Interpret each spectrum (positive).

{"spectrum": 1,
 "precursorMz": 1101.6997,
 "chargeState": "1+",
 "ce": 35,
 "peaks": {"339.232": 33, "485.212": 128, "486.226": 62, "504.159": 36, "514.366": 30, "536.223": 24, "579.330": 26, "598.481": 32, "607.228": 94, "632.320": 27, "637.390": 22, "647.379": 254, "665.223": [1000, "C31H33N6O11+"], "712.363": 27, "834.308": 25, "891.447": 48, "892.229": 41, "970.485": 62, "988.466": 38, "1043.342": 223, "1073.616": 54, "1083.587": 242}}
Assignment: [M+H]+ of C60H92N8O11; a weak lead is Aureobasidin A, CCC(C)C1NC(=O)C2CCCN2C(=O)C(Cc2ccccc2)N(C)C(=O)C(Cc2ccccc2)NC(=O)C(C(C)C)N(C)C(=O)C(C(C)CC)OC(=O)C(C(C)(C)O)N(C)C(=O)C(CC(C)C)NC(=O)C(C(C)C)N(C)C1=O or something close to it. A better scan would help confirm this. Observed at 1.3 min.
Structure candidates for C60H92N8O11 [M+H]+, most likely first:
  Aureobasidin A, CCC(C)C1NC(=O)C2CCCN2C(=O)C(Cc2ccccc2)N(C)C(=O)C(Cc2ccccc2)NC(=O)C(C(C)C)N(C)C(=O)C(C(C)CC)OC(=O)C(C(C)(C)O)N(C)C(=O)C(CC(C)C)NC(=O)C(C(C)C)N(C)C1=O, p=0.52
  CCC(C)C1OC(=O)C(C(C)(C)O)N(C)C(=O)C(CC(C)C)NC(=O)C(C(C)C)N(C)C(=O)C(CC(C)C)NC(=O)C2CCCN2C(=O)C(Cc2ccccc2)N(C)C(=O)C(Cc2ccccc2)NC(=O)C(C(C)C)N(C)C1=O, p=0.09
  CCC(C)C1NC(=O)C2CCCN2C(=O)C(Cc2ccccc2)N(C)C(=O)C(Cc2ccccc2)NC(=O)C(C(C)C)N(C)C(=O)C(C(C)CC)OC(=O)C(C(O)CC)N(C)C(=O)C(CC(C)C)NC(=O)C(C(C)C)N(C)C1=O, p=0.04
  CCC(C)C1N=C(O)C2CCCN2C(=O)C(C(O)c2ccccc2)N(C)C(=O)C(Cc2ccccc2)N=C(O)C(C(C)C)N(C)C(=O)C(C(C)CC)OC(=O)C(C(C)C)N(C)C(=O)C(CC(C)C)N=C(O)C(C(C)C)N(C)C1=O, p=0.04
  CCC(C)C1NC(=O)C2CCCN2C(=O)C(Cc2ccccc2)N(C)C(=O)C(Cc2ccccc2)NC(=O)C(C(C)C)N(C)C(=O)C(C(C)CC)OC(=O)C(C(C)CO)N(C)C(=O)C(CC(C)C)NC(=O)C(C(C)C)N(C)C1=O, p=0.03
  not listed, p=0.28

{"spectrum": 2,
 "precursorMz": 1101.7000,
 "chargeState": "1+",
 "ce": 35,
 "peaks": {"339.292": 47, "391.299": 35, "485.311": 195, "486.313": 86, "514.307": 35, "536.325": 39, "598.387": 27, "607.457": 80, "619.436": 26, "632.137": 33, "647.234": [302, "C33H35N4O10+"], "665.251": 1000, "833.540": 27, "834.420": 30, "891.324": 47, "892.323": 52, "970.426": 56, "988.486": 28, "1043.474": 233, "1073.613": 24, "1083.653": 275}}
Assignment: [M+H]+ of C60H92N8O11; a weak lead is Aureobasidin A, CCC(C)C1NC(=O)C2CCCN2C(=O)C(Cc2ccccc2)N(C)C(=O)C(Cc2ccccc2)NC(=O)C(C(C)C)N(C)C(=O)C(C(C)CC)OC(=O)C(C(C)(C)O)N(C)C(=O)C(CC(C)C)NC(=O)C(C(C)C)N(C)C1=O or something close to it. A better scan would help confirm this. Observed at 2.3 min.
Structure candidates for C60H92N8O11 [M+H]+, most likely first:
  Aureobasidin A, CCC(C)C1NC(=O)C2CCCN2C(=O)C(Cc2ccccc2)N(C)C(=O)C(Cc2ccccc2)NC(=O)C(C(C)C)N(C)C(=O)C(C(C)CC)OC(=O)C(C(C)(C)O)N(C)C(=O)C(CC(C)C)NC(=O)C(C(C)C)N(C)C1=O, p=0.52
  CCC(C)C1OC(=O)C(C(C)(C)O)N(C)C(=O)C(CC(C)C)NC(=O)C(C(C)C)N(C)C(=O)C(CC(C)C)NC(=O)C2CCCN2C(=O)C(Cc2ccccc2)N(C)C(=O)C(Cc2ccccc2)NC(=O)C(C(C)C)N(C)C1=O, p=0.03
  not listed, p=0.45

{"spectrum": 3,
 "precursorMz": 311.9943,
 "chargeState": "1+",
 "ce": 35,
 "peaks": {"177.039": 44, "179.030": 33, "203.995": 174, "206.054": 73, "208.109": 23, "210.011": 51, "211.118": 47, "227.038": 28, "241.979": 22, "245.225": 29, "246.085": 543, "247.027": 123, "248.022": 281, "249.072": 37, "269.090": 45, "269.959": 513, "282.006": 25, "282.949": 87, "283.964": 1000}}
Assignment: Reads as inorganic or metal-containing ion. A better scan would help confirm this. Observed at 2.6 min.

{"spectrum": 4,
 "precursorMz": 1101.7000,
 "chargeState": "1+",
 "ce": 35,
 "peaks": {"339.248": 44, "372.346": 28, "391.330": 33, "485.292": 191, "486.351": 63, "504.363": 55, "514.261": 47, "536.125": 35, "598.347": 25, "607.365": 92, "632.229": 57, "647.217": 284, "665.242": [1000, "C33H37N4O11+"], "745.353": 36, "834.410": 31, "875.347": 28, "891.408": 88, "892.407": 63, "970.359": 54, "988.415": 41, "1043.439": 190, "1073.575": 34, "1083.642": 281}}
Assignment: [M+H]+ of C60H92N8O11; a weak lead is Aureobasidin A, CCC(C)C1NC(=O)C2CCCN2C(=O)C(Cc2ccccc2)N(C)C(=O)C(Cc2ccccc2)NC(=O)C(C(C)C)N(C)C(=O)C(C(C)CC)OC(=O)C(C(C)(C)O)N(C)C(=O)C(CC(C)C)NC(=O)C(C(C)C)N(C)C1=O or something close to it. A better scan would help confirm this. Observed at 3.0 min.
Structure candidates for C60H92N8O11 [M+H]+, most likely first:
  Aureobasidin A, CCC(C)C1NC(=O)C2CCCN2C(=O)C(Cc2ccccc2)N(C)C(=O)C(Cc2ccccc2)NC(=O)C(C(C)C)N(C)C(=O)C(C(C)CC)OC(=O)C(C(C)(C)O)N(C)C(=O)C(CC(C)C)NC(=O)C(C(C)C)N(C)C1=O, p=0.52
  not listed, p=0.48

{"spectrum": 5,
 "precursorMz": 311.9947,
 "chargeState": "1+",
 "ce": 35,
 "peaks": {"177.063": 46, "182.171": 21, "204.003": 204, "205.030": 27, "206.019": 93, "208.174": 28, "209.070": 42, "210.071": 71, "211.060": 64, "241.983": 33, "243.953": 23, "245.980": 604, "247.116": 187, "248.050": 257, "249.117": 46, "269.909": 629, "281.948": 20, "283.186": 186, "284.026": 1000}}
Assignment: Reads as metal adduct ion. A better scan would help confirm this. Observed at 3.4 min.

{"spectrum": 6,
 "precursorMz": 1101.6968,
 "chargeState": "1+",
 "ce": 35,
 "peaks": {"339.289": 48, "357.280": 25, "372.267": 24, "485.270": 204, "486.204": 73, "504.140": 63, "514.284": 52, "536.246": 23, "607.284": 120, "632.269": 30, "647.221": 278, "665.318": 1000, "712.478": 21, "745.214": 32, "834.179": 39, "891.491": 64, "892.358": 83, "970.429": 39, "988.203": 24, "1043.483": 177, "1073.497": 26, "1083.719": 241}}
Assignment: [M+H]+ of C60H92N8O11; a weak lead is Aureobasidin A, CCC(C)C1NC(=O)C2CCCN2C(=O)C(Cc2ccccc2)N(C)C(=O)C(Cc2ccccc2)NC(=O)C(C(C)C)N(C)C(=O)C(C(C)CC)OC(=O)C(C(C)(C)O)N(C)C(=O)C(CC(C)C)NC(=O)C(C(C)C)N(C)C1=O or something close to it. A better scan would help confirm this. Observed at 3.7 min.
Structure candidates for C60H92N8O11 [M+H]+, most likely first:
  Aureobasidin A, CCC(C)C1NC(=O)C2CCCN2C(=O)C(Cc2ccccc2)N(C)C(=O)C(Cc2ccccc2)NC(=O)C(C(C)C)N(C)C(=O)C(C(C)CC)OC(=O)C(C(C)(C)O)N(C)C(=O)C(CC(C)C)NC(=O)C(C(C)C)N(C)C1=O, p=0.52
  CCC(C)C1OC(=O)C(C(C)(C)O)N(C)C(=O)C(CC(C)C)NC(=O)C(C(C)C)N(C)C(=O)C(CC(C)C)NC(=O)C2CCCN2C(=O)C(Cc2ccccc2)N(C)C(=O)C(Cc2ccccc2)NC(=O)C(C(C)C)N(C)C1=O, p=0.05
  not listed, p=0.43

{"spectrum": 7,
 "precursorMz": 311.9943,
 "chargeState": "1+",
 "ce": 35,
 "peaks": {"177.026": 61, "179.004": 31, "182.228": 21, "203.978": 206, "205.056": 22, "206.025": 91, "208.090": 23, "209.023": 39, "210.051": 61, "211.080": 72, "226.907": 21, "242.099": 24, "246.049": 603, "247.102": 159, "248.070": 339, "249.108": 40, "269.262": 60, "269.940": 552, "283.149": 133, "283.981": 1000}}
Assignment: Reads as metal adduct ion. A better scan would help confirm this. Observed at 4.3 min.

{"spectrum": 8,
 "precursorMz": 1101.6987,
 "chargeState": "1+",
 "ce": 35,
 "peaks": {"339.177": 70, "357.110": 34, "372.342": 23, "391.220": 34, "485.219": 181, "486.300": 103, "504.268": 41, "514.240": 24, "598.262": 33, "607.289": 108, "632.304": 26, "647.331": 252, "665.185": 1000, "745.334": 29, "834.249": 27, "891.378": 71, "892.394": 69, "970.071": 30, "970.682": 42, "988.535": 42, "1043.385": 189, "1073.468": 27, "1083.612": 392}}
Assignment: Tentative composition C60H93N8O11+. A better scan would help confirm this. Some main peaks are unassigned, so the spectrum may be mixed. Observed at 5.2 min.

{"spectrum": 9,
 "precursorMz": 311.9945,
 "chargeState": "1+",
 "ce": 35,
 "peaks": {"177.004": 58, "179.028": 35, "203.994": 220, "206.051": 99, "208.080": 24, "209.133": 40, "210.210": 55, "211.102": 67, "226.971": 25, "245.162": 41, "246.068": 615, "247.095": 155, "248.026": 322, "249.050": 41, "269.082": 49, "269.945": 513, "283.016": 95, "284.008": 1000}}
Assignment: Reads as inorganic or metal-containing ion. A better scan would help confirm this. Observed at 5.4 min.

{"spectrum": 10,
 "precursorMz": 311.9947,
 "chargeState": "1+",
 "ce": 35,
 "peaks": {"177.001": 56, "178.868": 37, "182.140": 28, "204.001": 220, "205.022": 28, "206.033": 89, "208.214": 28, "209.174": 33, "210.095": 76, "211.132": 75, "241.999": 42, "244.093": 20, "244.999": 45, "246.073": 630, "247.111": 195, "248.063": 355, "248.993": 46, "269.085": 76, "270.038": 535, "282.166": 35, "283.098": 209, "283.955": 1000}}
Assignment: Reads as inorganic or metal-containing ion. A better scan would help confirm this. Observed at 5.9 min.

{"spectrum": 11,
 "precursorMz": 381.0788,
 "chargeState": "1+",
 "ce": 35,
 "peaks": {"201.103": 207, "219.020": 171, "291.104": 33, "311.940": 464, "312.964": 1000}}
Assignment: Reads as inorganic or metal-containing ion. Observed at 6.6 min.

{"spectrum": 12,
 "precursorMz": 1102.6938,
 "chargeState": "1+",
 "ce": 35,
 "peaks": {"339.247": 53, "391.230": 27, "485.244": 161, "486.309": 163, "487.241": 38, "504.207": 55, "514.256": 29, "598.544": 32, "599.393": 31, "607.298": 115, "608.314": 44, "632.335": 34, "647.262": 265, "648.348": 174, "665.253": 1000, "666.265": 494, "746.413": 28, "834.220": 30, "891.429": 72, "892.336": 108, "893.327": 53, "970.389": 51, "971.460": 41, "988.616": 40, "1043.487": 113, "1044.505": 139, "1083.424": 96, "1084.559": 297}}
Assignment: [M+H]+ of C60H92N8O11; a weak lead is Aureobasidin A, CCC(C)C1NC(=O)C2CCCN2C(=O)C(Cc2ccccc2)N(C)C(=O)C(Cc2ccccc2)NC(=O)C(C(C)C)N(C)C(=O)C(C(C)CC)OC(=O)C(C(C)(C)O)N(C)C(=O)C(CC(C)C)NC(=O)C(C(C)C)N(C)C1=O or something close to it. What was isolated is the M+1 isotope of that ion. Observed at 7.1 min.

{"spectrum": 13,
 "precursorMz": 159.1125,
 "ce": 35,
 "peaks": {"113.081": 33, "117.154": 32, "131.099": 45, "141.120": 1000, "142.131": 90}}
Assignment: Composition C7H15N2O2+; not identified further. A better scan would help confirm this. Some main peaks are unassigned, so the spectrum may be mixed. Observed at 7.1 min.

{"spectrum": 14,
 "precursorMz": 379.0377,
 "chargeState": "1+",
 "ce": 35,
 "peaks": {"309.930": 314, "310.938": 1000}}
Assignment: Reads as inorganic or metal-containing ion. A better scan would help confirm this. Observed at 7.2 min.

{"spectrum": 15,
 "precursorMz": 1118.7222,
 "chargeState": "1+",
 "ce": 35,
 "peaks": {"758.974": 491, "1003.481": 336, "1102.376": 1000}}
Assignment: Tentative composition C60H96N9O11+. Another ion of the same compound would help confirm this. Some main peaks are unassigned, so the spectrum may be mixed. Observed at 7.2 min.

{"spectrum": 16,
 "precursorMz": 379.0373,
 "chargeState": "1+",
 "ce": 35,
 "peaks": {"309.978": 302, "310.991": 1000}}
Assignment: Reads as inorganic or metal-containing ion. A better scan would help confirm this. Observed at 7.2 min.

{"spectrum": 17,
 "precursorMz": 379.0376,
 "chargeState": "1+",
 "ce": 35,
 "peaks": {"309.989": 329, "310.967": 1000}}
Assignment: Reads as inorganic or metal-containing ion. A better scan would help confirm this. Observed at 7.3 min.

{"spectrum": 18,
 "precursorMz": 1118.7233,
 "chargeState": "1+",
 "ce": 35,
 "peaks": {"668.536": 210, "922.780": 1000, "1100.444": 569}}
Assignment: Tentative composition C60H96N9O11+. Another ion of the same compound would help confirm this. Observed at 7.3 min.

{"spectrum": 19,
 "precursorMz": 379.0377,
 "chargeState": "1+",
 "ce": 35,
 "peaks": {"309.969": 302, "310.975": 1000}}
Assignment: Reads as inorganic or metal-containing ion. A better scan would help confirm this. Observed at 7.3 min.

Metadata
Source given for the study: Brassica oleracea var. capitata
MS platform: LTQ-FT (Thermo Fisher Scientific)
This injection: organism: Brassica oleracea var. capitata; cultivar: Kanpachi; tissue: leaf
Data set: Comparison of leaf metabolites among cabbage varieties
